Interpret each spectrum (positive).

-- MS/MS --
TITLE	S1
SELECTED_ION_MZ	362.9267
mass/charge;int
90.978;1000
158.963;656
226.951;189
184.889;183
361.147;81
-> Reads as inorganic or metal-containing ion. Confidence 0.80. Observed at 9.7 min.

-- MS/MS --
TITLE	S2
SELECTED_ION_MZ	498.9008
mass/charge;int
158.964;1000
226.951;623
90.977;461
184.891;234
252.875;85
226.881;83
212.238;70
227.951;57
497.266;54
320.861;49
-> Reads as salt cluster ion (C7H3O10F6Na6+). Confidence 0.96. Observed at 9.6 min.

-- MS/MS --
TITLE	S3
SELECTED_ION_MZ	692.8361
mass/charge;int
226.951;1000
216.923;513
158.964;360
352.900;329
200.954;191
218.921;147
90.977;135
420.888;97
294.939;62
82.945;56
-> Reads as inorganic or metal-containing ion. Confidence 0.80. Observed at 9.8 min.

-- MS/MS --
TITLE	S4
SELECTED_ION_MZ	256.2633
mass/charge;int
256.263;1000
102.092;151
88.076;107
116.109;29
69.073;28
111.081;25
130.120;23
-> [M+H]+ of C16H33NO; probably Palmitamide, CCCCCCCCCCCCCCCC(N)=O or a near isomer. This scan alone may not settle the call. Confidence 0.72. Observed at 7.8 min.
Ranked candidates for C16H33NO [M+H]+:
Palmitamide, CCCCCCCCCCCCCCCC(N)=O 0.37
N-octyloctanamide, CCCCCCCCNC(=O)CCCCCCC 0.23
N-(6-methylheptyl)octanamide, CCCCCCCC(=O)NCCCCCC(C)C 0.08
6-methyl-N-octylheptanamide, CCCCCCCCNC(=O)CCCCC(C)C 0.06
N-tetradecylacetamide, CCCCCCCCCCCCCCNC(C)=O 0.03
something else 0.23
Peaks:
88.076: C4H10NO+
102.092: C5H12NO+
111.081: C7H11O+
256.263: C16H34NO+ precursor

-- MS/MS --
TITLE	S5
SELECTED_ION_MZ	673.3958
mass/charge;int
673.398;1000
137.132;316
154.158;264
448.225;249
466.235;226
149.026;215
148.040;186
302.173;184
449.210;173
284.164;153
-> Tentative composition C39H53N4O6+. Confidence 0.59. Observed at 5.6 min.
Peaks:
137.132: C10H17+
148.040: C8H6NO2+
154.158: C10H20N+
284.164: C18H22NO2+
448.225: C28H32O5+•
673.398: C39H53N4O6+ precursor

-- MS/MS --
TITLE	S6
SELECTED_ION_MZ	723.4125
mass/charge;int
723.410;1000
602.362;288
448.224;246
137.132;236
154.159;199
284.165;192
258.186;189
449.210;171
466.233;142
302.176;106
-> Likely formula C43H54N4O6 ([M+H]+, ion C43H55N4O6+). Confidence 0.80. Observed at 6.0 min.
Peaks:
137.132: C10H17+
154.159: C10H20N+
284.165: C18H22NO2+
302.176: C21H22N2+•
449.210: C31H29O3+
466.233: C26H32N3O5+
602.362: C41H48NO3+
723.410: C43H55N4O6+ precursor

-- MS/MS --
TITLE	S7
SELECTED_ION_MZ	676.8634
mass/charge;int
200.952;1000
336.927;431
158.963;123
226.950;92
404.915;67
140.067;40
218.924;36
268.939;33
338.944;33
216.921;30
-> Reads as inorganic or metal-containing ion. Confidence 0.80. Observed at 10.0 min.

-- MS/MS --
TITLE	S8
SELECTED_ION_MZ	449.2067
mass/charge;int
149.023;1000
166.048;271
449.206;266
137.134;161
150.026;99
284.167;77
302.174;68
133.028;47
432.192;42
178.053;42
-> Likely formula C26H28N2O5 ([M+H]+, ion C26H29N2O5+). This scan alone may not settle the call. Confidence 0.91. Observed at 5.9 min.
Peaks:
133.028: C8H5O2+
149.023: C8H5O3+
302.174: C18H24NO3+
449.206: C26H29N2O5+ precursor

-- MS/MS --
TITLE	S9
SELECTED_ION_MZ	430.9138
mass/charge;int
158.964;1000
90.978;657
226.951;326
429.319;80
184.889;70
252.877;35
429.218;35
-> Reads as salt cluster ion (C6H6O12Na7+). Confidence 0.84. Observed at 9.9 min.

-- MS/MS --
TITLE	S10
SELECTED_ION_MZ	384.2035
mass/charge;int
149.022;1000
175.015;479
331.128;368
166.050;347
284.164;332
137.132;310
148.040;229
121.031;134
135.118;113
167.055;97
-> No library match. No confident formula. Low-mass fragments fit 137.132 C10H17+. Observed at 5.7 min.

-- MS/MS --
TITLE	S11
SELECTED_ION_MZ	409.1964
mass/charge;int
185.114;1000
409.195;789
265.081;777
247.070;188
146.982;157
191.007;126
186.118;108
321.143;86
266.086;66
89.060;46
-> [M+Na]+ of C16H35O8P; best candidate, uncertain: bis[2-(2-butoxyethoxy)ethyl] hydrogen phosphate, CCCCOCCOCCOP(=O)(O)OCCOCCOCCCC. Confidence 0.69. Observed at 4.5 min.
Ranked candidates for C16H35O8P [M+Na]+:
bis[2-(2-butoxyethoxy)ethyl] hydrogen phosphate, CCCCOCCOCCOP(=O)(O)OCCOCCOCCCC 0.69
something else 0.31
Peaks:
89.060: C4H9O2+
146.982: C2H5NaO4P+
185.114: C8H18NaO3+
191.007: C4H9NaO5P+
247.070: C8H17NaO5P+
265.081: C8H19NaO6P+
321.143: C12H27NaO6P+ (loss of C4H8O2)
409.195: C16H35NaO8P+ precursor

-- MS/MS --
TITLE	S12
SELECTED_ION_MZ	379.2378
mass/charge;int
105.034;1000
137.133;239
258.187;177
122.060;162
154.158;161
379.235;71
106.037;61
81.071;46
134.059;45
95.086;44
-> [M+H]+ of C24H30N2O2; best candidate, uncertain: N-[(5-benzamido-1,3,3-trimethylcyclohexyl)methyl]benzamide, CC1(C)CC(NC(=O)c2ccccc2)CC(C)(CNC(=O)c2ccccc2)C1. Class: Benzene and substituted derivatives. Confidence 0.65. Observed at 5.7 min.
Ranked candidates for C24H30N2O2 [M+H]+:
N-[(5-benzamido-1,3,3-trimethylcyclohexyl)methyl]benzamide, CC1(C)CC(NC(=O)c2ccccc2)CC(C)(CNC(=O)c2ccccc2)C1 0.65
N-[4-(2-benzamidopropan-2-yl)-1-methylcyclohexyl]benzamide, CC1(NC(=O)c2ccccc2)CCC(C(C)(C)NC(=O)c2ccccc2)CC1 0.04
something else 0.31
Peaks:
95.086: C7H11+
105.034: C7H5O+
122.060: C7H8NO+
137.133: C10H17+
154.158: C10H20N+
379.235: C24H31N2O2+ precursor

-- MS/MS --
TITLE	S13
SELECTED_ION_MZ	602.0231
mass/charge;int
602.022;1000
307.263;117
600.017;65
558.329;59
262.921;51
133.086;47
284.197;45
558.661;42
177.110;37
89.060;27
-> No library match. No confident formula. Low-mass fragments fit 133.086 C6H13O3+. Often a marker: 133.086 (polyethylene glycol unit); isomers are possible. Observed at 6.6 min.

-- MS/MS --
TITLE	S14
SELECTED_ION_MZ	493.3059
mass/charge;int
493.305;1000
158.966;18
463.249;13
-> Tentative composition C30H41N2O4+. This scan alone may not settle the call. Observed at 7.9 min.

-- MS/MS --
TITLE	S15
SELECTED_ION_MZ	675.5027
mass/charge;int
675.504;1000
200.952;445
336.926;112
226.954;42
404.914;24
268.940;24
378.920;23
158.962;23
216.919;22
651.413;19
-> Reads as inorganic or metal-containing ion. Confidence 0.80. Observed at 9.0 min.

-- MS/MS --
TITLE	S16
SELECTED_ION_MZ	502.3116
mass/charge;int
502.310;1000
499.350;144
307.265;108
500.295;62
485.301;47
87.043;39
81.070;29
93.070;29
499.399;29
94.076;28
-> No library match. No confident formula. Low-mass fragments fit 93.070 C7H9+, 81.070 C6H9+. Observed at 6.8 min.

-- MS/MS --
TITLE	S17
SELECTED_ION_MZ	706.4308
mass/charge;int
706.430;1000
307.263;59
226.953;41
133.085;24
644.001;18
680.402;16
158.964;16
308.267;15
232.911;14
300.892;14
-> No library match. No confident formula. Low-mass fragments fit 133.085 C6H13O3+. Often a marker: 133.085 (polyethylene glycol unit); isomers are possible. Observed at 7.6 min.

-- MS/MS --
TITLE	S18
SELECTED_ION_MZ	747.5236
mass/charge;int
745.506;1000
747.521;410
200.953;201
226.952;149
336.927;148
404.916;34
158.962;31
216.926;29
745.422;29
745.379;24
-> Tentative composition C38H76NaO12+. This scan alone may not settle the call. Observed at 8.8 min.

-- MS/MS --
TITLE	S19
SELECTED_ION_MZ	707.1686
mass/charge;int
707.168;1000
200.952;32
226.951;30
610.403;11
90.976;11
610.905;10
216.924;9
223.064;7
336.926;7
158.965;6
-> Reads as siloxane background ion. This scan alone may not settle the call. Confidence 0.93. Observed at 9.4 min.

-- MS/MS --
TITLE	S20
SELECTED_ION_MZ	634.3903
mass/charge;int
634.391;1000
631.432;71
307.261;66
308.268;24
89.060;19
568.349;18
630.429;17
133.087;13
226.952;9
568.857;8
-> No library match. No confident formula. Low-mass fragments fit 89.060 C4H9O2+. Often a marker: 89.060 (polyethylene glycol unit); isomers are possible. Observed at 6.8 min.

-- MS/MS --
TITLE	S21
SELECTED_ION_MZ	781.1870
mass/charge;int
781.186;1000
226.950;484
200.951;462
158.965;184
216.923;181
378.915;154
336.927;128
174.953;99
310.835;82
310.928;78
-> Reads as siloxane background ion. This scan alone may not settle the call. Confidence 0.93. Observed at 9.9 min.

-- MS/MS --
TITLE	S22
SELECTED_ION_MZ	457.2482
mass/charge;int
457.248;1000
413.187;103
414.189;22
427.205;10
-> The ion is C29H33N2O3+. Class: Benzopyrans. Confidence 0.98. Observed at 6.1 min.
Ranked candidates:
CCN(CC)c1ccc2c(-c3ccccc3C(=O)OC)c3ccc(=[N+](CC)CC)cc-3oc2c1 as [M]+ 0.26
CCN(CC)c1ccc2c(c1)Oc1cc(N(CC)CC)ccc1C21OC(=O)c2cc(C)ccc21 as [M+H]+ 0.04
something else 0.70
Peaks:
413.187: C26H25N2O3+ (loss of C3H8)
457.248: C29H33N2O3+ precursor

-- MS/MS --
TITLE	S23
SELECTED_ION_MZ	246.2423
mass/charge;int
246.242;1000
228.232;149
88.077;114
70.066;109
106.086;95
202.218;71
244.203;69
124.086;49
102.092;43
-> The ion is C14H32NO2+. This scan alone may not settle the call. Confidence 0.97. Observed at 4.6 min.
Peaks:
228.232: C14H30NO+ (loss of H2O)
246.242: C14H32NO2+ precursor

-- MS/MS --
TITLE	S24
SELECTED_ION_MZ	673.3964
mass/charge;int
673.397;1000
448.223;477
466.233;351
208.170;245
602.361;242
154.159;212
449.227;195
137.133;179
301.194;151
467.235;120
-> Tentative composition C39H53N4O6+. Confidence 0.59. Observed at 5.6 min.
Peaks:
137.133: C10H17+
154.159: C10H20N+
208.170: C13H22NO+
301.194: C23H25+
448.223: C26H30N3O4+
466.233: C26H32N3O5+
673.397: C39H53N4O6+ precursor

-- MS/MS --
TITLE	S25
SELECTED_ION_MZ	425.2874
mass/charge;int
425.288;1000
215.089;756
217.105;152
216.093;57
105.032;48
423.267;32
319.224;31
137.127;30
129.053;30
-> Likely formula C22H42O6 ([M+Na]+, ion C22H42NaO6+). Confidence 0.74. Observed at 5.9 min.
Peaks:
105.032: C5H6NaO+
215.089: C8H16NaO5+
217.105: C8H18NaO5+
319.224: C18H32NaO3+
425.288: C22H42NaO6+ precursor

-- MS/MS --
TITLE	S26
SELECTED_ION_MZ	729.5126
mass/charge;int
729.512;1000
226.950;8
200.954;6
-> Tentative composition C38H74NaO11+. This ion alone may not settle the call. Observed at 8.9 min.

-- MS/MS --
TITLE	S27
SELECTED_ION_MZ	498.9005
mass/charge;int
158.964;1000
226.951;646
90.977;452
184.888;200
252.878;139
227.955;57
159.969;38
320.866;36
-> Reads as salt cluster ion (C7H3O10F6Na6+). Confidence 0.96. Observed at 9.8 min.

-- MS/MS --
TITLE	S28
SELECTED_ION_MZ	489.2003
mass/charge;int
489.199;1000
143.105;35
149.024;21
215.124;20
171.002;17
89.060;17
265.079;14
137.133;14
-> Tentative composition C26H30N2NaO6+. This scan alone may not settle the call. Confidence 0.79. Observed at 4.9 min.
Peaks:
137.133: C10H17+
149.024: C8H5O3+
215.124: C9H20NaO4+
265.079: C10H14N2NaO5+
489.199: C26H30N2NaO6+ precursor

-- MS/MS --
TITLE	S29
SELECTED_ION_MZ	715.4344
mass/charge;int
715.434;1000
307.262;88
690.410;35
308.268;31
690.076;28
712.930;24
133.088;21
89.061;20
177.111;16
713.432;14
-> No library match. No confident formula. Observed at 6.5 min.

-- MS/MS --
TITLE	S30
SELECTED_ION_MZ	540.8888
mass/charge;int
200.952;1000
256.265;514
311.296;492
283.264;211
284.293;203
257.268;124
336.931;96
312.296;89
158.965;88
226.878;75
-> Reads as inorganic or metal-containing ion. Confidence 0.80. Observed at 9.9 min.

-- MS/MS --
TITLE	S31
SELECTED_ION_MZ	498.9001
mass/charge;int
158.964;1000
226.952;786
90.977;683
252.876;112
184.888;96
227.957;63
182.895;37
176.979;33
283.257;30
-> Reads as salt cluster ion (C7H3O10F6Na6+). Confidence 0.96. Observed at 9.8 min.

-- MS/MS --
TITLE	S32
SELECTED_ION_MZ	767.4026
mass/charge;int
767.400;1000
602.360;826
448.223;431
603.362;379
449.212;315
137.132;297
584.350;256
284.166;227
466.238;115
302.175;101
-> Likely formula C44H54N4O8 ([M+H]+, ion C44H55N4O8+). Confidence 0.80. Observed at 5.6 min.
Peaks:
137.132: C10H17+
302.175: C18H24NO3+
448.223: C26H30N3O4+
449.212: C31H29O3+
466.238: C31H32NO3+
767.400: C44H55N4O8+ precursor

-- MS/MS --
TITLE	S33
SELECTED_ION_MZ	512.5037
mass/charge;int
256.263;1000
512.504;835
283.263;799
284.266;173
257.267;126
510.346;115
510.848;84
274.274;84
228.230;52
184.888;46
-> The ion is C32H66NO3+. This scan alone may not settle the call. Confidence 0.96. Observed at 9.1 min.
Peaks:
256.263: C16H34NO+
274.274: C16H36NO2+
283.263: C18H35O2+
512.504: C32H66NO3+ precursor

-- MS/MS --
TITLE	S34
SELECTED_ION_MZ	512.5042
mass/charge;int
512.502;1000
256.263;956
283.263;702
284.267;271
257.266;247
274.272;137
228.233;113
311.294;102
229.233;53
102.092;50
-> The ion is C32H66NO3+. This scan alone may not settle the call. Confidence 0.96. Observed at 9.1 min.
Peaks:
102.092: C5H12NO+
256.263: C16H34NO+
283.263: C18H35O2+
311.294: C20H39O2+
512.502: C32H66NO3+ precursor

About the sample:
Source given for the study: Marine Sediment
MS platform: impact
Material: marine reef sediment
Extract: 50% methanol
Method: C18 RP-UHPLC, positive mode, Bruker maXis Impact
Title: SEED Sediment Samples Dec 2018
